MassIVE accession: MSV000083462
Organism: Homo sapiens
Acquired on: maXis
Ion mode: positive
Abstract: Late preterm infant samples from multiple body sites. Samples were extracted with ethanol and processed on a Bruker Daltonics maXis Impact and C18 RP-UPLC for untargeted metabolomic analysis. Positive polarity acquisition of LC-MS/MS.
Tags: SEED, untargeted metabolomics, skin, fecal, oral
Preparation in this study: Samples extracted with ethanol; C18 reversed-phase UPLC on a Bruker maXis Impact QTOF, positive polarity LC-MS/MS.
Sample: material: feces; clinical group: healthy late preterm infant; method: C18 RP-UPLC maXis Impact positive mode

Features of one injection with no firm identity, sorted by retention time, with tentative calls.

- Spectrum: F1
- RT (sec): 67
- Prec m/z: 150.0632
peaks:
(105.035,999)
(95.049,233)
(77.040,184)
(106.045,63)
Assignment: Composition C9H9O2+; not identified further. The selected precursor is its M+1 isotope peak. Estimated probability 0.93.

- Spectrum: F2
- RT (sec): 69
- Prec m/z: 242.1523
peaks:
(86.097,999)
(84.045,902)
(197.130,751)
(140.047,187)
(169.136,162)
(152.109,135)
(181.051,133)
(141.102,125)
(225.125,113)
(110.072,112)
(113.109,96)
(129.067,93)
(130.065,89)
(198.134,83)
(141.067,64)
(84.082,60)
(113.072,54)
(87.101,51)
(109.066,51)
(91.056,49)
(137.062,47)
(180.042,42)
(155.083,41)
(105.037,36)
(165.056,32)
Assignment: Tentatively CC(C)CC1NC(=O)C(CCC(N)=O)NC1=O or a related isomer (C11H19N3O3, [M+H]+). Likely class: Carboxylic acids and derivatives. Estimated probability 0.59.
Peaks:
84.045 = C4H6NO+ loss of C7H14N2O2
84.082 = C5H10N+ loss of C6H10N2O3
86.097 = C5H12N+ loss of C6H8N2O3
91.056 = C7H7+ loss of C4H13N3O3
109.066 = C7H9O+ loss of C4H11N3O2
110.072 = C5H8N3+ loss of C6H12O3
113.072 = C5H9N2O+ loss of C6H11NO2
113.109 = C6H13N2+ loss of C5H7NO3
129.067 = C5H9N2O2+ loss of C6H11NO
130.065 = C9H8N+ loss of C2H12N2O3
137.062 = C8H9O2+ loss of C3H11N3O
140.047 = C5H6N3O2+ loss of C6H14O
141.067 = C6H9N2O2+ loss of C5H11NO
141.102 = C7H13N2O+ loss of C4H7NO2
152.109 = C9H14NO+ loss of C2H6N2O2
155.083 = C7H11N2O2+ loss of C4H9NO
169.136 = C9H17N2O+ loss of C2H3NO2
197.130 = C10H17N2O2+ loss of CH3NO
225.125 = C11H17N2O3+ loss of NH3
Ranked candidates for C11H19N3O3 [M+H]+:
CC(C)CC1NC(=O)C(CCC(N)=O)NC1=O, p=0.59
other, p=0.41

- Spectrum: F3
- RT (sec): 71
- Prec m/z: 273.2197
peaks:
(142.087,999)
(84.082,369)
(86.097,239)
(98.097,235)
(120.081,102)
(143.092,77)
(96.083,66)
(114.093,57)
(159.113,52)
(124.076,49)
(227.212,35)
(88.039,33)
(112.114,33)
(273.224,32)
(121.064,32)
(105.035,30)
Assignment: Likely formula C14H28N2O3 ([M+H]+, ion C14H29N2O3+). Estimated probability 0.83.
Peaks:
84.082 = C5H10N+ loss of C9H19NO3
86.097 = C5H12N+ loss of C9H17NO3
96.083 = C6H10N+ loss of C8H19NO3
98.097 = C6H12N+ loss of C8H17NO3
114.093 = C6H12NO+ loss of C8H17NO2
120.081 = C8H10N+ loss of C6H19NO3
124.076 = C7H10NO+ loss of C7H19NO2
142.087 = C7H12NO2+ loss of C7H17NO
159.113 = C7H15N2O2+ loss of C7H14O

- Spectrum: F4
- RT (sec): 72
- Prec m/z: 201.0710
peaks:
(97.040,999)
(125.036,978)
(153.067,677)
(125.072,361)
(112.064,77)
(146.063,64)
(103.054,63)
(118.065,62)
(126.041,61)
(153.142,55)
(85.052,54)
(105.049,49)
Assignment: Losses from the precursor: CH4S to 153.067. Formula candidates: C8H13N2O2S+ (91% of fragment height).

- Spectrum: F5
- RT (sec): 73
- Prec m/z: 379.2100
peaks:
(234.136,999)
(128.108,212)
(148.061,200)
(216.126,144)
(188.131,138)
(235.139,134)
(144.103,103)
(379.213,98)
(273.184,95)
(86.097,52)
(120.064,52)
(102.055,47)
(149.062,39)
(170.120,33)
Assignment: Low-mass fragments fit 120.064 C4H10NO3+, 86.097 C5H12N+.

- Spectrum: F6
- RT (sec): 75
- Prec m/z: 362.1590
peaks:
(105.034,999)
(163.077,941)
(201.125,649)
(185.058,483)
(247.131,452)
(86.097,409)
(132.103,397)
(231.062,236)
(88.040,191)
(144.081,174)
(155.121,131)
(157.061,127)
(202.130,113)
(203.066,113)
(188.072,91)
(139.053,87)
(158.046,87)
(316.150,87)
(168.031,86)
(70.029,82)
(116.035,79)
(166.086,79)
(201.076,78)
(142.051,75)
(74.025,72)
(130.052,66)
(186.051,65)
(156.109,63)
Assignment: Ion formula probably C14H24N3O8+. Estimated probability 0.69.
Peaks:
70.029 = C3H4NO+
74.025 = C2H4NO2+
86.097 = C5H12N+
88.040 = C3H6NO2+
105.034 = C7H5O+
116.035 = C4H6NO3+
130.052 = C5H8NO3+
132.103 = C6H14NO2+
139.053 = C6H7N2O2+
142.051 = C6H8NO3+
144.081 = C10H10N+
157.061 = C6H9N2O3+
158.046 = C6H8NO4+
163.077 = C10H11O2+ loss of C4H13N3O6
166.086 = C9H12NO2+ loss of C5H12N2O6
168.031 = C7H6NO4+ loss of C7H18N2O4
185.058 = C7H9N2O4+ loss of C7H15NO4
186.051 = C6H8N3O4+ loss of C8H16O4
188.072 = C11H10NO2+ loss of C3H14N2O6
201.076 = C9H13O5+ loss of C5H11N3O3
201.125 = C9H17N2O3+ loss of C5H7NO5
203.066 = C7H11N2O5+ loss of C7H13NO3
231.062 = C8H11N2O6+ loss of C6H13NO2
247.131 = C10H19N2O5+ loss of C4H5NO3
316.150 = C13H22N3O6+ loss of CH2O2
Ranked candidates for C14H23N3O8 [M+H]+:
Asp-Asp-Ile, CCC(C)C(NC(=O)C(CC(=O)O)NC(=O)C(N)CC(=O)O)C(=O)O, p=0.15
Asp-Asp-Leu, CC(C)CC(NC(=O)C(CC(=O)O)NC(=O)C(N)CC(=O)O)C(=O)O, p=0.13
other, p=0.72

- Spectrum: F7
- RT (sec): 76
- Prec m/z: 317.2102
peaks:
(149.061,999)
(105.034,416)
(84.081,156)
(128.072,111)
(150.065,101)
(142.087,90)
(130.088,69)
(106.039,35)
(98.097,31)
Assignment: Low-mass fragments fit 84.081 C5H10N+. Formula candidates: C15H29N2O5+ (98% of fragment height).

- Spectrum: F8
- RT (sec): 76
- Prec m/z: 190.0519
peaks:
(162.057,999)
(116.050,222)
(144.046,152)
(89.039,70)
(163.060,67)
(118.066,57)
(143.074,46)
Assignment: Likely Kynurenic acid, O=C(O)c1cc(=O)c2ccccc2[nH]1 (C10H7NO3, [M+H]+). Likely class: Quinolines and derivatives. Estimated probability 0.78.
Peaks:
89.039 = C7H5+ loss of C3H3NO3
116.050 = C8H6N+ loss of C2H2O3
118.066 = C8H8N+ loss of C2O3
144.046 = C9H6NO+ loss of CH2O2
162.057 = C9H8NO2+ loss of CO
Ranked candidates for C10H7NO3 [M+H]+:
Kynurenic acid, O=C(O)c1cc(=O)c2ccccc2[nH]1, p=0.78
8-hydroxy-2-quinolinecarboxylic acid, O=C(O)c1ccc2cccc(O)c2n1, p=0.05
other, p=0.17
